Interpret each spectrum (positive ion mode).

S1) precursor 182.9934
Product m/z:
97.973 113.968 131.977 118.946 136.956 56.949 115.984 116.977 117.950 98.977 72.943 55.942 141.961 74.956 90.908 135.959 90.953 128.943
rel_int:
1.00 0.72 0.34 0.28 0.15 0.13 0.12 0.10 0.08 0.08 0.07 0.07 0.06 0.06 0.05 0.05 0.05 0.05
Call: Reads as inorganic or metal-containing ion. RT = 14 s

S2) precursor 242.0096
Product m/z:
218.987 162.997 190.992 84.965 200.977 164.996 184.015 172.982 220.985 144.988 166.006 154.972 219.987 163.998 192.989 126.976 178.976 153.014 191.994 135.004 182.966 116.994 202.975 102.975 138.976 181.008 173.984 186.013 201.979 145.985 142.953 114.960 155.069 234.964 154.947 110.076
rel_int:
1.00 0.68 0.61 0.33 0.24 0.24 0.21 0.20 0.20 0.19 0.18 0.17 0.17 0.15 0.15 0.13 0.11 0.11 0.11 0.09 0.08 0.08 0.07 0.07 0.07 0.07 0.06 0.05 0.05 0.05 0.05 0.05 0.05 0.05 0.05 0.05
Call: Reads as inorganic or metal-containing ion. RT = 16 s

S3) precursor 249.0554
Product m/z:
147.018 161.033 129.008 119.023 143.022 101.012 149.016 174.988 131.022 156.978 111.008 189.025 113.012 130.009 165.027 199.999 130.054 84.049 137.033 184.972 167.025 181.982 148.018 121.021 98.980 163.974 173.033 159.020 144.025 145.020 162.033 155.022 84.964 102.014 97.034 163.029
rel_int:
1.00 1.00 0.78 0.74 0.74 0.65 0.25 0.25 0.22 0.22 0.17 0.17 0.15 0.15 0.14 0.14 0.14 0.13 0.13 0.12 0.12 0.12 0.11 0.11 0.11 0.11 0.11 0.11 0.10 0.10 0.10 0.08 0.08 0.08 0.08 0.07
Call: Formula candidates: C8H13N2O5S+ (74% of fragment height). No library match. RT = 18 s

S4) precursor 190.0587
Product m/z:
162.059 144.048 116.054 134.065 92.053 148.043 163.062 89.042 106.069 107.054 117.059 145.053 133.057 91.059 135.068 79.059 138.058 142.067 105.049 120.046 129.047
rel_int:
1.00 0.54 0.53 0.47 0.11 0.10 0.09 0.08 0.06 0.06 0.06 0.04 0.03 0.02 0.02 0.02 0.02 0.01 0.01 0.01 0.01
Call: Likely aluminium adduct ion: AlC10H11O2+. RT = 166 s

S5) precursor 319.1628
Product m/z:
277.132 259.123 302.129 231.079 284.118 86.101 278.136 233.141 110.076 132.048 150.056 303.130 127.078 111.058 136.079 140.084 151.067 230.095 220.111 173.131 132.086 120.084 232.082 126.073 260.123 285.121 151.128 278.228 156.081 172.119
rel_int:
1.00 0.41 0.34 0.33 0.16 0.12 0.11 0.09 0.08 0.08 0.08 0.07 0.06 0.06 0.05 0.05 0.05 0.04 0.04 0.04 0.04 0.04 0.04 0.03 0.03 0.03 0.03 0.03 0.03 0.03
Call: Reads as metal adduct ion. RT = 173 s

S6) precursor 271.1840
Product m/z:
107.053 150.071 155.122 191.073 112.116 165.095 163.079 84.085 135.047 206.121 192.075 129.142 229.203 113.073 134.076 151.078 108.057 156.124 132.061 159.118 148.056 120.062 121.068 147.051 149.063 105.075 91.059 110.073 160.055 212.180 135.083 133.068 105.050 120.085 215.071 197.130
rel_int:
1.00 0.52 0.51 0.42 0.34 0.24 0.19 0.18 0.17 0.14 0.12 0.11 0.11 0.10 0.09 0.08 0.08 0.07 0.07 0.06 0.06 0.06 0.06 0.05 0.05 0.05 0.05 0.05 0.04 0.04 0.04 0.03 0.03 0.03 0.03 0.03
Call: No formula scored well. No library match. RT = 195 s

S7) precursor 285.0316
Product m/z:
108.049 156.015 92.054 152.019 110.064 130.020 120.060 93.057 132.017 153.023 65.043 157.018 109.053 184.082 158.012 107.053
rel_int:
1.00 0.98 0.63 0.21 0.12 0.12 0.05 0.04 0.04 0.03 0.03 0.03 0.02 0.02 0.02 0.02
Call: Formula candidates: C7H14N2O6PS+ (91% of fragment height). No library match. RT = 209 s

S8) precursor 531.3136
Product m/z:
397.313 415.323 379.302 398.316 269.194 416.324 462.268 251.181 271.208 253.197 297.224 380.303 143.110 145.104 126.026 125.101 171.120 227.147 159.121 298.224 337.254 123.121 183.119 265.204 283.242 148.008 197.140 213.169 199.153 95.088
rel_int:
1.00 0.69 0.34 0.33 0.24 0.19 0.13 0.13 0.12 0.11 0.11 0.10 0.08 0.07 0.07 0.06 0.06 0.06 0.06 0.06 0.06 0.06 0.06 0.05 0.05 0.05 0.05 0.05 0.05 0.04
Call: Formula candidates: C26H47N2O7S+ (90% of fragment height). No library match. RT = 286 s

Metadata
Species: Mus musculus
Instrument: impact
Material: feces
Extract: 50% methanol
Time: day 90 post-infection
Health: Chagas disease (infected)
Infection phase: post
Latitude and longitude as deposited: 32.84 N, 117.26 W
Treatment: Trypanosoma cruzi infection (CL+Luc)
Method: LC-MS C18 positive ESI, maXis Impact
